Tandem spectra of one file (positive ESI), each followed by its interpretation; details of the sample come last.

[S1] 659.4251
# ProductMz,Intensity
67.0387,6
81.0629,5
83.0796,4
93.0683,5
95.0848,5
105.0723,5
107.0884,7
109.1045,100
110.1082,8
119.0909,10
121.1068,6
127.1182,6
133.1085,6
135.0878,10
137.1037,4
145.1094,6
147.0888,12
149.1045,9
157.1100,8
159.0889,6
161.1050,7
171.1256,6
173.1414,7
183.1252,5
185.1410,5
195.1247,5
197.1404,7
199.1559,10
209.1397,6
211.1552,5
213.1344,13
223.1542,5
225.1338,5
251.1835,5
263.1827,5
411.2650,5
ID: Composition C42H59O6+; not identified further. This scan alone may not settle the call. Some main peaks are unassigned, so the spectrum may be mixed. RT = 9.9 min

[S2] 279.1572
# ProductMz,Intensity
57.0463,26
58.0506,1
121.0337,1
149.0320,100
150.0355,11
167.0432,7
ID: Composition C16H23O4+; not identified further. This scan alone may not settle the call. Some main peaks are unassigned, so the spectrum may be mixed. RT = 9.1 min

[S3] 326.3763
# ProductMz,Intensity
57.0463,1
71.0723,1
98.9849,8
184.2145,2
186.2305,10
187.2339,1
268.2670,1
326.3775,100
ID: Composition C22H48N+; not identified further. This scan alone may not settle the call. RT = 8.9 min

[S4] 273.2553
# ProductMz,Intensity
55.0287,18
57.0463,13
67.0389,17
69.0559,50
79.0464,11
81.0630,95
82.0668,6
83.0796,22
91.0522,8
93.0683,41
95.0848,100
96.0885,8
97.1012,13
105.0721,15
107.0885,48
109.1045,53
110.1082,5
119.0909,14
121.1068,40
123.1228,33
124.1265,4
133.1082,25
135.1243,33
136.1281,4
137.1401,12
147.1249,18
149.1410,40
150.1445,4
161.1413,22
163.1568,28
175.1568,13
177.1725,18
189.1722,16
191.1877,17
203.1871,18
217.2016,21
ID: Tentative composition C20H33+. Some main peaks are unassigned, so the spectrum may be mixed. RT = 9.6 min

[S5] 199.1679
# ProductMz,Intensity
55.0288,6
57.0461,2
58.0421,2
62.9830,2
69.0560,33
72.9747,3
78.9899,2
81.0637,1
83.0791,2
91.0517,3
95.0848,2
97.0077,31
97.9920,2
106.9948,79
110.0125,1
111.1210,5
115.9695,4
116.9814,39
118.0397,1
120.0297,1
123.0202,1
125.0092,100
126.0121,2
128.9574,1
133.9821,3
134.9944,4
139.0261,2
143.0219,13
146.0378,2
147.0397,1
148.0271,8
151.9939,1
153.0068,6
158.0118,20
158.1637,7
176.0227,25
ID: Tentative composition C12H23O2+. This scan alone may not settle the call. Some main peaks are unassigned, so the spectrum may be mixed. RT = 9.3 min

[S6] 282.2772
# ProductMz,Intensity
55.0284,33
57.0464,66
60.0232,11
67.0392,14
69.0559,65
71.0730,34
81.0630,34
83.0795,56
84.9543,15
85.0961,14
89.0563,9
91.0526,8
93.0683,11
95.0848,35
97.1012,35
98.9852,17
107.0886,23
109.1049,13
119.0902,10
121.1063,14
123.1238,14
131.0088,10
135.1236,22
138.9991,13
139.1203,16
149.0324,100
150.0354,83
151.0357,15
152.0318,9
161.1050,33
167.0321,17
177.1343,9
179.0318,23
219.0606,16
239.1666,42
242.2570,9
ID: Tentative composition C18H36NO+. This scan alone may not settle the call. Some main peaks are unassigned, so the spectrum may be mixed. RT = 9.8 min

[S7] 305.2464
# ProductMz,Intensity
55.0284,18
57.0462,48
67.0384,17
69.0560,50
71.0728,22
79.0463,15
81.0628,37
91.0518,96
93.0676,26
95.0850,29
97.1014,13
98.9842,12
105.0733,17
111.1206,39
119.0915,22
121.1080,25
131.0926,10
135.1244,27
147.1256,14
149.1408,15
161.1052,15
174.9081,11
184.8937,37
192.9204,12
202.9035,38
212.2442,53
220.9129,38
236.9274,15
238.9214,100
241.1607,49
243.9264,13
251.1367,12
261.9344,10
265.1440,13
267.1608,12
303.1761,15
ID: Tentative composition C20H33O2+. Some main peaks are unassigned, so the spectrum may be mixed. RT = 9.9 min

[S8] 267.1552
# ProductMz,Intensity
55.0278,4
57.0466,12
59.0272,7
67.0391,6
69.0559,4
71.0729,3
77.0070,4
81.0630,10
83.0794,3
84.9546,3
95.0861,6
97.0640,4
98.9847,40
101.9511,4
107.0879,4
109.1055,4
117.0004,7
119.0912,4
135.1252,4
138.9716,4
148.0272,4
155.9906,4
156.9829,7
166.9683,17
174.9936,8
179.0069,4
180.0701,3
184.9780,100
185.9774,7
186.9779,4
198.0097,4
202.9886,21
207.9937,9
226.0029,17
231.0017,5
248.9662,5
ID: Composition C13H24NaO4+; not identified further. Another ion of the same compound would help confirm this. Some main peaks are unassigned, so the spectrum may be mixed. RT = 8.7 min

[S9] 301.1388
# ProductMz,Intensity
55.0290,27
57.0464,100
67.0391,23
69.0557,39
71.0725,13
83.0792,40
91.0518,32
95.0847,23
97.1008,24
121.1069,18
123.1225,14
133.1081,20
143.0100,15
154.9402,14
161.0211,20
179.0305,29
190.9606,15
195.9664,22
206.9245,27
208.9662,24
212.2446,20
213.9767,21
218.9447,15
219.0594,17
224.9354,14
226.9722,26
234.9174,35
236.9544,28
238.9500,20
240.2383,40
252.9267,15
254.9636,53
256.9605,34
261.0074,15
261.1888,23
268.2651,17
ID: Tentative composition C16H22NaO4+. This scan alone may not settle the call. Some main peaks are unassigned, so the spectrum may be mixed. RT = 9.1 min

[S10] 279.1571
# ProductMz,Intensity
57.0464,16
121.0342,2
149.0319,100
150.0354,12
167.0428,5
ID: Tentative composition C16H23O4+. This scan alone may not settle the call. Some main peaks are unassigned, so the spectrum may be mixed. RT = 9.1 min

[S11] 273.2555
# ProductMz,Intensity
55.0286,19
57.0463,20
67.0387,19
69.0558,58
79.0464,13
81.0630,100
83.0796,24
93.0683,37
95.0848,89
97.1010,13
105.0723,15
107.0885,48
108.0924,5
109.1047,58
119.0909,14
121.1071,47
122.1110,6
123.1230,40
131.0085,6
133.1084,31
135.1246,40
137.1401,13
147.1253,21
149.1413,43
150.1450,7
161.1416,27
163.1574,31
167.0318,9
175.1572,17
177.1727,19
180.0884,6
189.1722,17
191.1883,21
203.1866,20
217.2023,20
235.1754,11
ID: Tentative composition C20H33+. Some main peaks are unassigned, so the spectrum may be mixed. RT = 9.7 min

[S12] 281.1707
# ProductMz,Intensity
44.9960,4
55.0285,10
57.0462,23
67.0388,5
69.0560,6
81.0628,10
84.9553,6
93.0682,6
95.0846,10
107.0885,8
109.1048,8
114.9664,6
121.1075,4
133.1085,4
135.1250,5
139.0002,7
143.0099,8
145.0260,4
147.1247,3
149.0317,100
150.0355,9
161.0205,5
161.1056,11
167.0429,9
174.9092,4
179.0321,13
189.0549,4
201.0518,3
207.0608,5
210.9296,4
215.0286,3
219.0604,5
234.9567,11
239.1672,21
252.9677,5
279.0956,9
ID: Tentative composition C14H26NaO4+. Another ion of the same compound would help confirm this. Some main peaks are unassigned, so the spectrum may be mixed. RT = 9.0 min

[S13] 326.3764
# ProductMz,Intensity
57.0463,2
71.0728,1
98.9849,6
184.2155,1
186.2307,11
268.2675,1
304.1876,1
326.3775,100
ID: Composition C22H48N+; not identified further. This scan alone may not settle the call. RT = 8.9 min

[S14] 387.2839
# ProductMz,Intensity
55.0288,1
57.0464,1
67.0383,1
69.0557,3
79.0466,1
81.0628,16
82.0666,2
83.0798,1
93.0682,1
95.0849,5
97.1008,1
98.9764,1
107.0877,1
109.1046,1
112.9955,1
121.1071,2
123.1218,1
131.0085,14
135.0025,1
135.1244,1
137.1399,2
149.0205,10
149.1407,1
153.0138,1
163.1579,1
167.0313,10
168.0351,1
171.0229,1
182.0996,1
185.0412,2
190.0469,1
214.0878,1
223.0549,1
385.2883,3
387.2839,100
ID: Fragments with one fitting formula: 149.1407 C5H17N4O+, 97.1008 C7H13+, 55.0288 C2H3N2+. No formula scored well. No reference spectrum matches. RT = 9.6 min

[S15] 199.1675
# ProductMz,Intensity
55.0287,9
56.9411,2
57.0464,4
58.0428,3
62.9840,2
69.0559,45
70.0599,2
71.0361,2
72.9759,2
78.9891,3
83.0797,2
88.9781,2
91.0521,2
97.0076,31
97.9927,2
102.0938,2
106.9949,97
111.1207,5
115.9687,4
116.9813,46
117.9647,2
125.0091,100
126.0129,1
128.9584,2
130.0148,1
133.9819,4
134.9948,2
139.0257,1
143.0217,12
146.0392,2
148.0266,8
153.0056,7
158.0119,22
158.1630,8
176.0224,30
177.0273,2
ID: Tentative composition C12H23O2+. This scan alone may not settle the call. Some main peaks are unassigned, so the spectrum may be mixed. RT = 9.3 min

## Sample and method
Species: Taonia atomaria
MS platform: LCMS-qTOF
Preparation in this study: Algal surface extracted for 5 s in methanol; analysed by LC-qTOF mass spectrometry.
Material: algal surface extract
Extract: methanol, 5 s surface dip
Project: Taonia atomaria EMPREINTES project
Repository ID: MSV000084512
